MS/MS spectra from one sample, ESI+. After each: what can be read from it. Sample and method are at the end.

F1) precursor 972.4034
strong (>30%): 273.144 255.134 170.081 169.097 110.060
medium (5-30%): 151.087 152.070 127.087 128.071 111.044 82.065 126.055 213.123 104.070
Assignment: Fragments with one fitting formula: 170.081 C8H12NO3+, 169.097 C8H13N2O2+, 152.070 C8H10NO2+, 151.087 C8H11N2O+, 128.071 C6H10NO2+, 127.087 C6H11N2O+, 126.055 C6H8NO2+, 111.044 C6H7O2+, 110.060 C6H8NO+, 104.070 C4H10NO2+, 82.065 C5H8N+. It comes off at 177 s.

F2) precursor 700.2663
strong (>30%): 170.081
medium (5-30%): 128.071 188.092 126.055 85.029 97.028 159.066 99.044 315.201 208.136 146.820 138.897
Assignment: Fragments with one fitting formula: 170.081 C8H12NO3+, 128.071 C6H10NO2+, 126.055 C6H8NO2+, 99.044 C5H7O2+, 97.028 C5H5O2+, 85.029 C4H5O2+. It comes off at 180 s.

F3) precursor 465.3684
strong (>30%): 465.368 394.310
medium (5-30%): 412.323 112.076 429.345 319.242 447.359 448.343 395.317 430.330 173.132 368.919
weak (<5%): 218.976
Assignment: Likely 1,3-diaminopropane-CA, CC(CCC(=O)NCCCN)C1CCC2C3C(O)CC4CC(O)CCC4(C)C3CC(O)C12C or a close isomer (C27H48N2O4, [M+H]+). Likely class: Steroids and steroid derivatives. Confidence 0.90. It comes off at 243 s.
Assigned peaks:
- 112.076 C6H10NO+
- 173.132 C13H17+
- 319.242 C24H31+
- 394.310 C27H40NO+ loss of H9NO3
- 395.317 C27H41NO+•
- 412.323 C27H42NO2+ loss of 2 H2O + NH3
- 430.330 C27H44NO3+ loss of H2O + NH3
- 447.359 C27H47N2O3+ loss of H2O
- 448.343 C27H46NO4+ loss of NH3
- 465.368 precursor
Candidates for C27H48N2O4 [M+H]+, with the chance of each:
- 1,3-diaminopropane-CA, CC(CCC(=O)NCCCN)C1CCC2C3C(O)CC4CC(O)CCC4(C)C3CC(O)C12C 0.35
- CC(CCC(=O)NCCCN)C1CCC2C3C(O)C(O)C4CC(O)CCC4(C)C3CCC12C (in silico) 0.03
- other 0.62

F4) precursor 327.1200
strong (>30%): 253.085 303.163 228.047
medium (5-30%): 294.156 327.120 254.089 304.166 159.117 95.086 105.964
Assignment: Fragments with one fitting formula: 159.117 C12H15+, 95.086 C7H11+. It comes off at 277 s.

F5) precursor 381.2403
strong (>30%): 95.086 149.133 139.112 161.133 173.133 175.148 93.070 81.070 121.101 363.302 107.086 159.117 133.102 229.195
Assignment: Fragments with one fitting formula: 173.133 C13H17+, 161.133 C12H17+, 159.117 C12H15+, 149.133 C11H17+, 139.112 C9H15O+, 133.102 C10H13+, 121.101 C9H13+, 95.086 C7H11+, 93.070 C7H9+, 81.070 C6H9+. Formula candidates: C25H33O3+ (91% of fragment height). It comes off at 434 s.

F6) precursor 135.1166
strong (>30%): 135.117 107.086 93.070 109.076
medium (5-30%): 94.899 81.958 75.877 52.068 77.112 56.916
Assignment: Composition C10H15+; not identified further. A better scan would help confirm this. Confidence 0.98. It comes off at 485 s.
Assigned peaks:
- 93.070 C7H9+ loss of C3H6
- 107.086 C8H11+ loss of C2H4
- 135.117 precursor

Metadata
Species: Mus musculus
Acquired on: Q Exactive
Preparation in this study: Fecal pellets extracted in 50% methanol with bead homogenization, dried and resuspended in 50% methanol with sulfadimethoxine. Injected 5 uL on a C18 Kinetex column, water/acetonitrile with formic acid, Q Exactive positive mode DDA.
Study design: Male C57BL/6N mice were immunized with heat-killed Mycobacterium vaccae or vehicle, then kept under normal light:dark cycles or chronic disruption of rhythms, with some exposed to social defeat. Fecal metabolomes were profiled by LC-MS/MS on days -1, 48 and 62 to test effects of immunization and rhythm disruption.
Setting: chronic disruption of rhythms
Time: day 48
Material: feces
Strain: C57BL/6N
Social defeat: SHC
Latitude and longitude as deposited: 40.10 N, 107.25 W
Method: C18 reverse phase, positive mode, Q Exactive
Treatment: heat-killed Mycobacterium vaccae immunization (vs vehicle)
Project: ONR Primary - Stool
Keywords: GNPS, stool, sleep, metabolomics
